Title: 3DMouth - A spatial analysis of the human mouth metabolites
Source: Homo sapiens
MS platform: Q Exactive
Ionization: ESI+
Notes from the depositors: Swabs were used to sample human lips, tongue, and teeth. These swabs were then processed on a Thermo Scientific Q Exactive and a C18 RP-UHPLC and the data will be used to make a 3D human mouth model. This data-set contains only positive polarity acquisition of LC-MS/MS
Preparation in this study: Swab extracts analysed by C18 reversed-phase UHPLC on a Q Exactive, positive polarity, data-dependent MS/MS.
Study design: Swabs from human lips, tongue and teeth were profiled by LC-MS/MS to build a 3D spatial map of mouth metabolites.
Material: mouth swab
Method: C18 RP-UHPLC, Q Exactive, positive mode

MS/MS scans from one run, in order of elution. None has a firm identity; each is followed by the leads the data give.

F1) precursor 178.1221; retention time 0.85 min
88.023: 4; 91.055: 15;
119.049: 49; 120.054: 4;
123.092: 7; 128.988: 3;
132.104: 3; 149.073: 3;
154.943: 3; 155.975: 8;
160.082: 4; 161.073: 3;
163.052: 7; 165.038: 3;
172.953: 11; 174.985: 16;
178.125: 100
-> Precursor loses C3H9N to 119.049. By mass alone: 132.104 C6H14NO2+, 123.092 C7H11N2+, 91.055 C7H7+. Commonly read as 91.055 (benzyl or tropylium), though other structures fit.

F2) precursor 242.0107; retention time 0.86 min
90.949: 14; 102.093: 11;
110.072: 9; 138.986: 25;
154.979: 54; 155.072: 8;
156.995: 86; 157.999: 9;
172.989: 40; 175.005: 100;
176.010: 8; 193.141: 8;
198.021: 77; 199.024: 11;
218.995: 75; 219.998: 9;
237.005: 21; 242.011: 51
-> Probably not a sample metabolite as such: iron adduct ion, FeC8H12NO4+. Estimated probability 0.91.

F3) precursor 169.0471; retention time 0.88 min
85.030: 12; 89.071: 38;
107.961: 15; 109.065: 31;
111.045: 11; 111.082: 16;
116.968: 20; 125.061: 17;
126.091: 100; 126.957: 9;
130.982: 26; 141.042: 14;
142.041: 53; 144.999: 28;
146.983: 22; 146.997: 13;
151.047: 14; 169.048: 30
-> Best ion formula, uncertain: C6H10NaO4+. A better scan would help confirm this. Much of the strong signal is not assigned to this ion.

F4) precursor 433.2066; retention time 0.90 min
83.050: 7 C5H7O+; 111.044: 15 C6H7O2+;
127.075: 5 C7H11O2+; 129.055: 5 C6H9O3+;
155.070: 100; 156.073: 10;
173.081: 21; 217.107: 15 C10H17O5+;
389.180: 8 C18H29O9+; 433.206: 33 precursor
-> [M+H]+ of C20H32O10; best candidate, uncertain: 1,4,7,14,17,20-hexaoxacyclohexacosane-8,13,21,26-tetrone, O=C1CCCCC(=O)OCCOCCOC(=O)CCCCC(=O)OCCOCCO1. Likely class: Carboxylic acids and derivatives. Estimated probability 0.67.
Possible structures for C20H32O10 [M+H]+ (probability): 1,4,7,14,17,20-hexaoxacyclohexacosane-8,13,21,26-tetrone, O=C1CCCCC(=O)OCCOCCOC(=O)CCCCC(=O)OCCOCCO1, p=0.67; not listed, p=0.33

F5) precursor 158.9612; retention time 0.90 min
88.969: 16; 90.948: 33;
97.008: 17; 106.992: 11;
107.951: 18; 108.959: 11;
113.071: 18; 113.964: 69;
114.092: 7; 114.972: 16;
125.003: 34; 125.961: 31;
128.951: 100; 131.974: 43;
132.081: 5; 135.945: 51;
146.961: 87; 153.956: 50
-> Likely inorganic or metal-containing ion. Estimated probability 0.80.

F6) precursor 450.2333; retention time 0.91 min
111.044: 11 C6H7O2+; 155.070: 100;
156.074: 10; 173.081: 22;
217.107: 17 C10H17O5+; 389.181: 9 C18H29O9+;
433.206: 79 C20H33O10+; 434.210: 23
-> [M+NH4]+ of C20H32O10, probably 1,4,7,14,17,20-hexaoxacyclohexacosane-8,13,21,26-tetrone, O=C1CCCCC(=O)OCCOCCOC(=O)CCCCC(=O)OCCOCCO1. Likely class: Carboxylic acids and derivatives. Estimated probability 0.74.
Possible structures for C20H32O10 [M+NH4]+ (probability): 1,4,7,14,17,20-hexaoxacyclohexacosane-8,13,21,26-tetrone, O=C1CCCCC(=O)OCCOCCOC(=O)CCCCC(=O)OCCOCCO1, p=0.74; not listed, p=0.26

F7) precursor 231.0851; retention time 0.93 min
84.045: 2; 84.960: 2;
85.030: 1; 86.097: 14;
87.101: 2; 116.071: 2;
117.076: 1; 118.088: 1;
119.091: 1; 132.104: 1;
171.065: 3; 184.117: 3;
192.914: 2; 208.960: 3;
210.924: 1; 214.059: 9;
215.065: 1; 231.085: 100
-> Best ion formula, uncertain: C9H12N4NaO2+. A better scan would help confirm this.

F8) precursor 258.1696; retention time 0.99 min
81.071: 10 C6H9+; 84.082: 12 C5H10N+;
86.098: 4 C5H12N+; 87.045: 32 C4H7O2+;
104.108: 5 C5H14NO+; 111.045: 4 C6H7O2+;
114.092: 28 C6H12NO+; 123.117: 25 C9H15+;
140.068: 24; 149.014: 5;
155.070: 47; 171.066: 13 C8H11O4+;
173.083: 10; 213.889: 4;
215.094: 12; 215.905: 4;
253.884: 5; 258.170: 100 precursor
-> Best ion formula, uncertain: C13H24NO4+. A better scan would help confirm this. Estimated probability 0.68.
Possible structures for C13H23NO4 [M+H]+ (probability): 4-oxo-4-(2,2,6,6-tetramethylpiperidin-4-yl)oxybutanoic acid, CC1(C)CC(OC(=O)CCC(=O)O)CC(C)(C)N1, p=0.11; not listed, p=0.89
